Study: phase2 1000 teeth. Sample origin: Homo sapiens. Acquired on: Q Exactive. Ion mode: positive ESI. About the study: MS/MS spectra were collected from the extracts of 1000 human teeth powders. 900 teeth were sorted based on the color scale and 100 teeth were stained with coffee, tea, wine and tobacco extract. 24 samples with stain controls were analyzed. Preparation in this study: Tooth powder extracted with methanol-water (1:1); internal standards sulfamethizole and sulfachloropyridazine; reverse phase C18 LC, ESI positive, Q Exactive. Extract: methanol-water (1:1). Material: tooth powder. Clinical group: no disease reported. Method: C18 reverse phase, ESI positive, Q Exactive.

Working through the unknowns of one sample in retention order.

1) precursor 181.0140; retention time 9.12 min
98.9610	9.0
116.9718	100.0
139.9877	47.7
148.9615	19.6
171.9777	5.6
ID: Reads as inorganic or metal-containing ion. Estimated probability 0.80.

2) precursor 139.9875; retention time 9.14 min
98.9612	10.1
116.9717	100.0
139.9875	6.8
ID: Reads as inorganic or metal-containing ion. Estimated probability 0.80.

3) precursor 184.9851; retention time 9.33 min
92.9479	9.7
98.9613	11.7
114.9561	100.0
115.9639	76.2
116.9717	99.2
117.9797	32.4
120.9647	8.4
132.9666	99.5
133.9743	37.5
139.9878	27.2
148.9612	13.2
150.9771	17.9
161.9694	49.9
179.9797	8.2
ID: Reads as inorganic or metal-containing ion. Estimated probability 0.80.

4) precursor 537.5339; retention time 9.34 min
281.2944	30.6 C18H37N2+
282.2784	100.0 C18H36NO+
299.3047	21.9 C18H39N2O+
537.5344	8.1 precursor
ID: Likely N-[2-(hexadecanoylamino)ethyl]hexadecanamide, CCCCCCCCCCCCCCCC(=O)NCCNC(=O)CCCCCCCCCCCCCCC or a close isomer (C34H68N2O2, [M+H]+). Class: Fatty Acyls. Estimated probability 0.73.
Ranked candidates for C34H68N2O2 [M+H]+: N-[2-(hexadecanoylamino)ethyl]hexadecanamide, CCCCCCCCCCCCCCCC(=O)NCCNC(=O)CCCCCCCCCCCCCCC, p=0.73 | 2-hexyl-N-[2-(2-hexyldecanoylamino)ethyl]decanamide, CCCCCCCCC(CCCCCC)C(=O)NCCNC(=O)C(CCCCCC)CCCCCCCC, p=0.04 | not listed, p=0.23

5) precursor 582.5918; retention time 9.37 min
281.2944	34.9 C18H37N2+
282.2784	100.0 C18H36NO+
299.3049	26.1 C18H39N2O+
537.5345	27.3 C34H69N2O2+ loss of C2H7N
ID: [M+NH4]+ of C36H72N2O2; a weak lead is N-[2-(hexadecanoylamino)ethyl]octadecanamide, CCCCCCCCCCCCCCCCCC(=O)NCCNC(=O)CCCCCCCCCCCCCCC or something close to it. Estimated probability 0.65.
Ranked candidates for C36H72N2O2 [M+NH4]+: N-[2-(hexadecanoylamino)ethyl]octadecanamide, CCCCCCCCCCCCCCCCCC(=O)NCCNC(=O)CCCCCCCCCCCCCCC, p=0.65 | not listed, p=0.35

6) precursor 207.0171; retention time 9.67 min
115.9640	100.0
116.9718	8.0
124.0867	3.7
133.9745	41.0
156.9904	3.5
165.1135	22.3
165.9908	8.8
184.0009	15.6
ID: Reads as inorganic or metal-containing ion. A better scan would help confirm this. Estimated probability 0.78.

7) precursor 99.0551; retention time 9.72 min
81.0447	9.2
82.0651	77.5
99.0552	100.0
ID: Ion C4H7N2O+, likely [M+H]+ of C4H6N2O; structure open.

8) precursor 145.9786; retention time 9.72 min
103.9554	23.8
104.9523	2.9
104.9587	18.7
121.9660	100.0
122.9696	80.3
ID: Reads as inorganic or metal-containing ion. Estimated probability 0.80.

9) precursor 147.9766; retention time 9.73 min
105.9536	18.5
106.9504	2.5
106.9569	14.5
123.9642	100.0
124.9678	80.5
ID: Reads as inorganic or metal-containing ion. Estimated probability 0.80.

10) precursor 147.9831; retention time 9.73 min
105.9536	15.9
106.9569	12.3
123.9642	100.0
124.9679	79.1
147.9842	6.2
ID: Reads as inorganic or metal-containing ion. Estimated probability 0.80.

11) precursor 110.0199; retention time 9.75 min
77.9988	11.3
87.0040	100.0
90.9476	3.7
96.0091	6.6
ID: Likely magnesium adduct ion: MgC2H4N3O+. A better scan would help confirm this. Estimated probability 0.90.

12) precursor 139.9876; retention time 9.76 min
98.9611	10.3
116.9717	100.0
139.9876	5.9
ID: Reads as inorganic or metal-containing ion. A better scan would help confirm this. Estimated probability 0.78.

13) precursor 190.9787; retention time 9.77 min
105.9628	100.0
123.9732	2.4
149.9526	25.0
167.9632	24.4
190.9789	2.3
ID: Reads as inorganic or metal-containing ion. Estimated probability 0.80.

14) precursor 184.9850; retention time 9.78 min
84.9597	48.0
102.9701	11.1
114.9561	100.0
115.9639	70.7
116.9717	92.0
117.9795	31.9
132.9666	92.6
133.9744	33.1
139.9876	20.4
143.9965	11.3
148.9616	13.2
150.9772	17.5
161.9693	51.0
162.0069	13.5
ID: Reads as inorganic or metal-containing ion. Estimated probability 0.80.

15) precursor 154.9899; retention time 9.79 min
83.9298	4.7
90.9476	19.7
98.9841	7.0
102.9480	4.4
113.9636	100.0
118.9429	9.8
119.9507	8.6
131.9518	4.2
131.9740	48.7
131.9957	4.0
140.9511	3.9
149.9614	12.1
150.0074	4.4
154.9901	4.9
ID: Reads as inorganic or metal-containing ion. Estimated probability 0.80.

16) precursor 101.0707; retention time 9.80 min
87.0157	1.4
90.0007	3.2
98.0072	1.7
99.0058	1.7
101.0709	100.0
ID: Ion formula probably C4H9N2O+.

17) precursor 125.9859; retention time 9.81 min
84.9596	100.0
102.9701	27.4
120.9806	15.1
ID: Likely calcium adduct ion: CaC3H4NO2+. Estimated probability 0.65.

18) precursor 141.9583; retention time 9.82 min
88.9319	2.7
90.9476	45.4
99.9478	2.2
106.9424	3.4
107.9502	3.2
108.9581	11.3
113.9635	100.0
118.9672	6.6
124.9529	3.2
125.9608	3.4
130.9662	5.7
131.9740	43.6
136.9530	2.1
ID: Reads as inorganic or metal-containing ion. Estimated probability 0.80.

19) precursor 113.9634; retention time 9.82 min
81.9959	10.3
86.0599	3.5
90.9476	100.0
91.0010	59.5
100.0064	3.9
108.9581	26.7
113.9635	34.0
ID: Reads as inorganic or metal-containing ion. A better scan would help confirm this. Estimated probability 0.78.

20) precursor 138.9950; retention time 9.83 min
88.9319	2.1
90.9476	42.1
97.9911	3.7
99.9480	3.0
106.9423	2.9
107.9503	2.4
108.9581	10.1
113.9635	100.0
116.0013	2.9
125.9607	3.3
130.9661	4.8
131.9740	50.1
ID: Reads as inorganic or metal-containing ion. Estimated probability 0.80.

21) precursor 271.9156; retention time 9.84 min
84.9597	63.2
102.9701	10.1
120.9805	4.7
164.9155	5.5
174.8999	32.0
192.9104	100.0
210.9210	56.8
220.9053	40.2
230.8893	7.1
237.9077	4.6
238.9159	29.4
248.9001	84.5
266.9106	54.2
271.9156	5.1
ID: Reads as inorganic or metal-containing ion. Estimated probability 0.80.

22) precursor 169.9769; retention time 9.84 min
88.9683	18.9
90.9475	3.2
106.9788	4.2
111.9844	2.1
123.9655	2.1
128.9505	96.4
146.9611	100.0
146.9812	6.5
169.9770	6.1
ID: Reads as inorganic or metal-containing ion. Estimated probability 0.80.

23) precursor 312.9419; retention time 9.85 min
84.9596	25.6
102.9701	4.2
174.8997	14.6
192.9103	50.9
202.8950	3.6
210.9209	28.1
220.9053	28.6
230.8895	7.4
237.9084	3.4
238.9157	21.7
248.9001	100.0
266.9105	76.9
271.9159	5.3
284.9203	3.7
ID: Reads as inorganic or metal-containing ion. Estimated probability 0.80.

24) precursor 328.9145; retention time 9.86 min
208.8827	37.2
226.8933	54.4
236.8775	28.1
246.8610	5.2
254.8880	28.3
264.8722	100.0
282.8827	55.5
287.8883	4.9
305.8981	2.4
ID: Reads as inorganic or metal-containing ion. Estimated probability 0.80.

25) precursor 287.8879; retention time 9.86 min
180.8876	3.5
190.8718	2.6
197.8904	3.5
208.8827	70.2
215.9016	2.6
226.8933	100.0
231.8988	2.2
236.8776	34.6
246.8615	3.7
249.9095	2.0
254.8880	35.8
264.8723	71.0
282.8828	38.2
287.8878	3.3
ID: Reads as inorganic or metal-containing ion. Estimated probability 0.80.

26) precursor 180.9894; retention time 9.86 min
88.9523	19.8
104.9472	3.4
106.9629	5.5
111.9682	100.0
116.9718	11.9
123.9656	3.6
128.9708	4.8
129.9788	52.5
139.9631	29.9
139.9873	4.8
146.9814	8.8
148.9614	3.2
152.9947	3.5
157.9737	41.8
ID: Reads as inorganic or metal-containing ion. Estimated probability 0.80.

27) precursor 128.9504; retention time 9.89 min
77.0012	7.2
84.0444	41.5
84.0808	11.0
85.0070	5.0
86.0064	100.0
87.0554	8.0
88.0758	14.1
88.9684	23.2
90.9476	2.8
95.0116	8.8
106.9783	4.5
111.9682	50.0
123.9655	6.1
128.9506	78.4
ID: No confident formula. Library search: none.

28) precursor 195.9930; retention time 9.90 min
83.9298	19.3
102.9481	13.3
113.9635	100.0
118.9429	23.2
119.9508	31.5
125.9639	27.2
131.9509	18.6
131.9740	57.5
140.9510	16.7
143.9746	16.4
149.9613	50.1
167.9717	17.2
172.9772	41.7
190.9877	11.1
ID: Reads as inorganic or metal-containing ion. Estimated probability 0.80.

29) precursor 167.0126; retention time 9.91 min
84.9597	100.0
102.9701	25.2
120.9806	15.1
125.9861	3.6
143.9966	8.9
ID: Reads as inorganic or metal-containing ion. Estimated probability 0.80.
